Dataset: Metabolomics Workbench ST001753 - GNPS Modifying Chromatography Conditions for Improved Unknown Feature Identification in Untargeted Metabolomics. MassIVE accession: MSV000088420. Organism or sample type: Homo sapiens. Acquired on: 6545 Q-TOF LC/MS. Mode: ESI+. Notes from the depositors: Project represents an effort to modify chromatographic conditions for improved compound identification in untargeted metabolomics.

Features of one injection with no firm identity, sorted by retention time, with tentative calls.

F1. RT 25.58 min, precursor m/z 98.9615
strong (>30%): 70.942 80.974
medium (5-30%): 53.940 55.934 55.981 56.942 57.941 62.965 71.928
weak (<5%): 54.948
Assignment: Likely inorganic or metal-containing ion.

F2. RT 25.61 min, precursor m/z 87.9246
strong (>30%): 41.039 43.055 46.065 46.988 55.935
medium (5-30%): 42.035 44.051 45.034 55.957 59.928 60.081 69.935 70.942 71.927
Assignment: No confident match or formula.

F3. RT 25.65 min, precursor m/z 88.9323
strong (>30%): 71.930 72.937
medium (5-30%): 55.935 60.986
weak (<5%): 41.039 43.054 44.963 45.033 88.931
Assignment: Likely inorganic or metal-containing ion.

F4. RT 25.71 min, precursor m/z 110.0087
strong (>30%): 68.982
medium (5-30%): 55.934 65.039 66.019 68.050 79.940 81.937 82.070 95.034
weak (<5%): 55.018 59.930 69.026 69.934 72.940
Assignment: Likely inorganic or metal-containing ion.

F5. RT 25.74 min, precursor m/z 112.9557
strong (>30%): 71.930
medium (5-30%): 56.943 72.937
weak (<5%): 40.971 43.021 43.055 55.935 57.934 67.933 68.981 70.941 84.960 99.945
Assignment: Likely inorganic or metal-containing ion.

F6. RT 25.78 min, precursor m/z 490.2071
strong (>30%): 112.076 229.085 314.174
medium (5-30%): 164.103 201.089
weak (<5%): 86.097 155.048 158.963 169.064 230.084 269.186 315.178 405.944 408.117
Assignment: C25H32NO9+; most likely C25H31NO9 as [M+H]+. No structure assigned.
Candidates for C25H31NO9 [M+H]+, with the chance of each: COc1cc(C=CC=CC=CC(=O)N2CCCCC2)ccc1OC1OC(C(=O)O)C(O)C(O)C1O (in silico) (0.15); other (0.85)
Fragment ions: 314.174 C19H24NO3+; 229.085 C14H13O3+; 112.076 C6H10NO+; 86.097 C5H12N+

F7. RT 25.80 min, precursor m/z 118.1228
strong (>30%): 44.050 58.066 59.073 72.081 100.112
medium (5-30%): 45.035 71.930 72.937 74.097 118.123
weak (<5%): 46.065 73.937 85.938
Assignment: [M+H]+ of C6H15NO, probably N,N-Diethylethanolamine, CCN(CC)CCO. Likely class: Organonitrogen compounds.
Candidates for C6H15NO [M+H]+, with the chance of each: N,N-Diethylethanolamine, CCN(CC)CCO (0.80); other (0.20)
Fragment ions: 118.123 C6H16NO+ (precursor); 100.112 C6H14N+ loss of H2O; 74.097 C4H12N+ loss of C2H4O; 72.081 C4H10N+ loss of C2H6O; 58.066 C3H8N+ loss of C3H8O; 45.035 C2H5O+ loss of C4H11N; 44.050 C2H6N+ loss of C4H10O

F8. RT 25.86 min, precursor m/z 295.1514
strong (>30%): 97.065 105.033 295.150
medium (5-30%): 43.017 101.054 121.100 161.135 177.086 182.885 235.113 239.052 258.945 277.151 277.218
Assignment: By mass alone: 43.017 C2H3O+.

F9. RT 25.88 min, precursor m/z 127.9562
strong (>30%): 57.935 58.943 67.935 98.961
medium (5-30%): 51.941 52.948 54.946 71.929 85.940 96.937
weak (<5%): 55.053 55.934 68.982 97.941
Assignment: Likely inorganic or metal-containing ion.

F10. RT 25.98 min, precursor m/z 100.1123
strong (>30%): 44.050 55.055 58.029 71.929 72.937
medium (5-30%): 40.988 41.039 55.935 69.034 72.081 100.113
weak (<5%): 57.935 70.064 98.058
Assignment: C6H14N+; most likely C6H13N as [M+H]+. No structure assigned. Some main peaks are unassigned, so the spectrum may be mixed.

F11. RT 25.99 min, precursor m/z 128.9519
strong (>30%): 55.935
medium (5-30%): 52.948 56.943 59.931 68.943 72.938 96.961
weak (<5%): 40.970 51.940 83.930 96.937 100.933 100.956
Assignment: Likely inorganic or metal-containing ion.

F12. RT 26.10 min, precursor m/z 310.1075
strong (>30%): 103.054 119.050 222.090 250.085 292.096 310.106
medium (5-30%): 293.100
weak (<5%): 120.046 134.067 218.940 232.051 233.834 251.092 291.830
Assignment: Tentatively O=C(O)CCc1nc(-c2ccc(O)cc2)c(-c2ccccc2)o1 or a related isomer (C18H15NO4, [M+H]+). Likely class: Azoles.
Candidates for C18H15NO4 [M+H]+, with the chance of each: O=C(O)CCc1nc(-c2ccc(O)cc2)c(-c2ccccc2)o1 (0.33); O=C(O)CCc1nc(-c2ccccc2)c(-c2ccc(O)cc2)o1 (0.11); other (0.56)
Fragment ions: 310.106 C18H16NO4+ (precursor); 292.096 C18H14NO3+ loss of H2O; 250.085 C16H12NO2+ loss of C2H4O2; 222.090 C15H12NO+ loss of C3H4O3; 119.050 C8H7O+; 103.054 C8H7+

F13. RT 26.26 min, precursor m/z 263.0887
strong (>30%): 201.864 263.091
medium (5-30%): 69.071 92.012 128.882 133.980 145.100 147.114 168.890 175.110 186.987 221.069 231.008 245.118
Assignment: Ion formula probably C12H16NaO5+. A better scan would help confirm this. Some main peaks are unassigned, so the spectrum may be mixed.

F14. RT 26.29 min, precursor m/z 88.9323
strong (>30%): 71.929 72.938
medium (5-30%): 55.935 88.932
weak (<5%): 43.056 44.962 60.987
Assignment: Likely inorganic or metal-containing ion.

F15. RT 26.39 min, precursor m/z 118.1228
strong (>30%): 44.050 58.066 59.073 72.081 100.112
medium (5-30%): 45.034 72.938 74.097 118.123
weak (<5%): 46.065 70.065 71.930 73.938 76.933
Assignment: [M+H]+ of C6H15NO, probably N,N-Diethylethanolamine, CCN(CC)CCO.
Candidates for C6H15NO [M+H]+, with the chance of each: N,N-Diethylethanolamine, CCN(CC)CCO (0.80); other (0.20)
Fragment ions: 118.123 C6H16NO+ (precursor); 100.112 C6H14N+ loss of H2O; 74.097 C4H12N+ loss of C2H4O; 72.081 C4H10N+ loss of C2H6O; 58.066 C3H8N+ loss of C3H8O; 45.034 C2H5O+ loss of C4H11N; 44.050 C2H6N+ loss of C4H10O

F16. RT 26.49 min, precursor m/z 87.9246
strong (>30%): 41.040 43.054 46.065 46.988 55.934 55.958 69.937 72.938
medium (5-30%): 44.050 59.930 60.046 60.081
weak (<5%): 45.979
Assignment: Mass differences fit CO to 59.930.

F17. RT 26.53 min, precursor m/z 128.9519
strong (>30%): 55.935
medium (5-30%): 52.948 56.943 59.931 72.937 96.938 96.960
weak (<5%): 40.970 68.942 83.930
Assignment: Likely inorganic or metal-containing ion.

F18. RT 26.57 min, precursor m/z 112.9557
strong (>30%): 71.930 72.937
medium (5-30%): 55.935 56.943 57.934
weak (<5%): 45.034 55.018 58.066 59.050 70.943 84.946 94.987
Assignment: Likely inorganic or metal-containing ion.

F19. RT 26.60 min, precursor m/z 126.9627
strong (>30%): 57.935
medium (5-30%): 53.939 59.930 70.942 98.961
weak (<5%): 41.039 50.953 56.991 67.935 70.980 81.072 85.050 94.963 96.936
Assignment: Likely inorganic or metal-containing ion.

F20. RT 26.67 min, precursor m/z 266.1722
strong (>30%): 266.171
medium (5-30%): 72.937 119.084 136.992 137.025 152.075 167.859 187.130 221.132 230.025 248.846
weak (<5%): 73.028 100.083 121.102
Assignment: The ion is C13H25NNaO3+. This ion alone may not settle the call.

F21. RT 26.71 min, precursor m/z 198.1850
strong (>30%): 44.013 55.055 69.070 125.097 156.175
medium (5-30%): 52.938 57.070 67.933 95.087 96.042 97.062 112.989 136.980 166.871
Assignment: C12H24NO+; most likely C12H23NO as [M+H]+. No structure assigned.
Candidates for C12H23NO [M+H]+, with the chance of each: Azacyclotridecan-2-one, O=C1CCCCCCCCCCCN1 (0.15); other (0.85)
Fragment ions: 156.175 C10H22N+ loss of C2H2O; 125.097 C8H13O+ loss of C4H11N; 95.087 C7H11+; 69.070 C5H9+; 57.070 C4H9+; 55.055 C4H7+; 44.013 CH2NO+

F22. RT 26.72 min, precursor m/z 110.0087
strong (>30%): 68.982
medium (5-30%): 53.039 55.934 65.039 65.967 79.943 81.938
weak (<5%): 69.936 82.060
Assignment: Likely inorganic or metal-containing ion.

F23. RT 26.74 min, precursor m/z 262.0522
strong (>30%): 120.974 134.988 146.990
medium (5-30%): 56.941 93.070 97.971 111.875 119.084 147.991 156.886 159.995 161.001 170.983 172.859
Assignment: Reads as iron adduct ion (FeC12H16NO2+).

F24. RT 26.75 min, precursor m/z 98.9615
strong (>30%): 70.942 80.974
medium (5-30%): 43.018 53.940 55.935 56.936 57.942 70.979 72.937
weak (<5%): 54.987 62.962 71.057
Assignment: Likely inorganic or metal-containing ion.

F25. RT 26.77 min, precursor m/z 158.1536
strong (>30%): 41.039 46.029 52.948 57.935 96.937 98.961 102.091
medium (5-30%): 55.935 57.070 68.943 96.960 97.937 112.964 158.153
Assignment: C9H20NO+; most likely C9H19NO as [M+H]+. No structure assigned. Some main peaks are unassigned, so the spectrum may be mixed.

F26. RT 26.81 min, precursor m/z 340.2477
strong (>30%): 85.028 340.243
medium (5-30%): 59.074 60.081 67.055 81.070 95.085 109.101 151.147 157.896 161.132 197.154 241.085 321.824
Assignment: A weak lead: CAR 12:2, C19H33NO4, [M+H]+.
Fragment ions: 197.154 C12H21O2+; 161.132 C12H17+; 151.147 C11H19+; 109.101 C8H13+; 95.085 C7H11+; 85.028 C4H5O2+; 81.070 C6H9+; 67.055 C5H7+; 60.081 C3H10N+

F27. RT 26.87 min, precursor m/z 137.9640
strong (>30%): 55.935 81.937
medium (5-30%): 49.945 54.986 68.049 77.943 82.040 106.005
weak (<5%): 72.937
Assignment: Likely inorganic or metal-containing ion.

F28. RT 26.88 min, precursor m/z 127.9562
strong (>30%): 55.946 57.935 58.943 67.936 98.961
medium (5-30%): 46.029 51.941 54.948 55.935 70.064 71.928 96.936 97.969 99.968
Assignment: Likely inorganic or metal-containing ion.

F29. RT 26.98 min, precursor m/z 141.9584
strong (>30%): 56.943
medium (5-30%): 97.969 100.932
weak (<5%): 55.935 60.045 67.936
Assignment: Likely inorganic or metal-containing ion.
